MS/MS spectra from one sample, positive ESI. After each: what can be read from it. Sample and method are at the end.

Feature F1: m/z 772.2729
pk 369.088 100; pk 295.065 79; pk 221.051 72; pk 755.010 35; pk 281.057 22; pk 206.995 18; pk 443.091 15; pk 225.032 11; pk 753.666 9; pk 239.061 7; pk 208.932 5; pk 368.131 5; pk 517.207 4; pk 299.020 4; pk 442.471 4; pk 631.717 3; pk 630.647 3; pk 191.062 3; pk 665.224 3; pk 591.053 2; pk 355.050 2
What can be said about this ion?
Reads as siloxane background ion. A better scan would help confirm this. RT 23.8 min.

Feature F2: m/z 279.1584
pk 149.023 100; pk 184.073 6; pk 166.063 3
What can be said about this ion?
Likely formula C16H22O4 ([M+H]+, ion C16H23O4+). Class: Benzene and substituted derivatives. RT 23.8 min.
Ranked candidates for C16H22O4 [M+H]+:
Dibutyl phthalate, CCCCOC(=O)c1ccccc1C(=O)OCCCC, p=29%
Diisobutyl phthalate, CC(C)COC(=O)c1ccccc1C(=O)OCC(C)C, p=7%
Octyl hydrogen phthalate, CCCCCCCCOC(=O)c1ccccc1C(=O)O, p=7%
not listed, p=57%
Peak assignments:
149.023 C8H5O3+

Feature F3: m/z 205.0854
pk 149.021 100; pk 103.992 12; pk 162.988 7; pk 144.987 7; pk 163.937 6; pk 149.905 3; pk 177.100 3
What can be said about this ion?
Likely formula C12H12O3 ([M+H]+, ion C12H13O3+). Much of the strong signal is not assigned to this ion. RT 23.7 min.

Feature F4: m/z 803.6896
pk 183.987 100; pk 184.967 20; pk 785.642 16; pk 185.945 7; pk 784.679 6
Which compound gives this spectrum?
Ion formula probably C46H94N2O6P+. What was isolated is the M+2 isotope of that ion. RT 23.9 min.

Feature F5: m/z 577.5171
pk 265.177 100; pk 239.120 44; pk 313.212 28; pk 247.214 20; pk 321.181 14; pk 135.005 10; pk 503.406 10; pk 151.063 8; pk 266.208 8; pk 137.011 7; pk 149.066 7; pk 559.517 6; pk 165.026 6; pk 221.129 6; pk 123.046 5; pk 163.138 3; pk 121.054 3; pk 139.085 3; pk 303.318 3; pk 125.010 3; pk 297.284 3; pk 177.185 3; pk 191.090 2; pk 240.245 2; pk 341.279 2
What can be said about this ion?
Composition C37H69O4+; not identified further. A better scan would help confirm this. Much of the strong signal is not assigned to this ion. RT 23.3 min.

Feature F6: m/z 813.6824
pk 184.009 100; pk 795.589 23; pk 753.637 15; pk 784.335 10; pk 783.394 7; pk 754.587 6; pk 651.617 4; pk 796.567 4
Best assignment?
Ion formula probably C47H94N2O6P+. A better scan would help confirm this. Much of the strong signal is not assigned to this ion. RT 23.7 min.

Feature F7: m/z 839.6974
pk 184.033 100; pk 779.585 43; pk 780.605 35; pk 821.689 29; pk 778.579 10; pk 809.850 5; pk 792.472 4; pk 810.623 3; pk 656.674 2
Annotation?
Composition C49H96N2O6P+; not identified further. A better scan would help confirm this. RT 23.4 min.

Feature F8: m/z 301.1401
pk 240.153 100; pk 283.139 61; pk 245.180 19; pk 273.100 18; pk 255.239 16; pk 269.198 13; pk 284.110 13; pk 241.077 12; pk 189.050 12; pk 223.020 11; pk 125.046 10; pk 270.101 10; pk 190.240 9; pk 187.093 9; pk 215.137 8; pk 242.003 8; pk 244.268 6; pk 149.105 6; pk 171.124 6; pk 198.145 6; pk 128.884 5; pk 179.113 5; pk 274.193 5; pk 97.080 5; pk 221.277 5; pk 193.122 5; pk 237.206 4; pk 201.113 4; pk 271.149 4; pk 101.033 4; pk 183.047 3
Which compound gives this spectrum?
Composition C16H22NaO4+; not identified further. This ion alone may not settle the call. RT 23.6 min.

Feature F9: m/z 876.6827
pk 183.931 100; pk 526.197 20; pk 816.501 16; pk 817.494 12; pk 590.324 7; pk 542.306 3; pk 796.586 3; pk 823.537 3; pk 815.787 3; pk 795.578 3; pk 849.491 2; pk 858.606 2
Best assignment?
Ion formula probably C52H95NO7P+. A better scan would help confirm this. Much of the strong signal is not assigned to this ion. RT 23.7 min.

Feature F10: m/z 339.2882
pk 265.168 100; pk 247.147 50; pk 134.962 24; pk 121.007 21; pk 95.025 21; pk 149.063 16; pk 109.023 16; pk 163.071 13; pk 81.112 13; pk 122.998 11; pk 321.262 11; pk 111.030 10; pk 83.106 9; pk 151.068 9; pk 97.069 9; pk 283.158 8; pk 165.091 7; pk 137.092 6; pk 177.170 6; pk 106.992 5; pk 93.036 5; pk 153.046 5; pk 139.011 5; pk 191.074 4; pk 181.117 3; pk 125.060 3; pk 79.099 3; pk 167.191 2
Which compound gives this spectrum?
Composition C21H39O3+; not identified further. A better scan would help confirm this. Much of the strong signal is not assigned to this ion. RT 23.4 min.

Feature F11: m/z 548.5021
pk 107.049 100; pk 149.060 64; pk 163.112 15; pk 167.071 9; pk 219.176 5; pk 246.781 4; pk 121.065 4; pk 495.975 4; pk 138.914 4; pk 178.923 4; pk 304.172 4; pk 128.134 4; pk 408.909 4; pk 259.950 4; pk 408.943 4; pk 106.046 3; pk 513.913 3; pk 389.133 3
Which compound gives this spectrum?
Likely Irganox 1076, CCCCCCCCCCCCCCCCCCOC(=O)CCc1cc(C(C)(C)C)c(O)c(C(C)(C)C)c1 or a close isomer (C35H62O3, [M+NH4]+). RT 23.3 min.
Ranked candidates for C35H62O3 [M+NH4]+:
Irganox 1076, CCCCCCCCCCCCCCCCCCOC(=O)CCc1cc(C(C)(C)C)c(O)c(C(C)(C)C)c1, p=80%
not listed, p=20%
Peak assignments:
167.071 C9H11O3+
163.112 C11H15O+
149.060 C9H9O2+
121.065 C8H9O+
107.049 C7H7O+

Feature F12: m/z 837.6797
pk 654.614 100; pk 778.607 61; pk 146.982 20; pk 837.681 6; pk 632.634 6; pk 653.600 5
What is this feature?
Probably SM 42:1;O2, C47H95N2O6P, as [M+Na]+. RT 23.6 min.
Peak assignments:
837.681 C47H95N2NaO6P+ (precursor)
778.607 C44H86NNaO6P+ loss of C3H9N
654.614 C42H81NNaO2+
146.982 C2H5NaO4P+

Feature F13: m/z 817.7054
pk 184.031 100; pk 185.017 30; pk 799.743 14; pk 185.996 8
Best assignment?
Tentatively the lipid SM 42:1;O2 (C47H95N2O6P, [M+H]+). What was isolated is the M+2 isotope of that ion. RT 23.6 min.

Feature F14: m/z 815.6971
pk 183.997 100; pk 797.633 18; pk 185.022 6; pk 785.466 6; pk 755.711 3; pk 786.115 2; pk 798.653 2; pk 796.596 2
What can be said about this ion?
Ion formula probably C47H96N2O6P+. A better scan would help confirm this. Much of the strong signal is not assigned to this ion. RT 23.7 min.

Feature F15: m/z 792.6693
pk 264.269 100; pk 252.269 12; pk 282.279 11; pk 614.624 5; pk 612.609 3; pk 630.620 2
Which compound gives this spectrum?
Probably HexCer 42:2;O2, C48H91NO8, as [M+H-H2O]+. RT 23.5 min.
Peak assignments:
614.624 C42H80NO+
282.279 C18H36NO+
264.269 C18H34N+
252.269 C17H34N+

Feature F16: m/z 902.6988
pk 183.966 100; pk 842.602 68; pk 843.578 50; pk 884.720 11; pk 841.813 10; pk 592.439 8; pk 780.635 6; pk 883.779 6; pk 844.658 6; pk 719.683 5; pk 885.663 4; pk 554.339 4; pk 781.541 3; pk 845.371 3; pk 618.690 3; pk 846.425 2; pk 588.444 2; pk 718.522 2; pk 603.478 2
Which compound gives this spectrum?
Ion formula probably C54H97NO7P+. A better scan would help confirm this. RT 23.6 min.

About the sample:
Instrument: LTQ Velos ETD
Sample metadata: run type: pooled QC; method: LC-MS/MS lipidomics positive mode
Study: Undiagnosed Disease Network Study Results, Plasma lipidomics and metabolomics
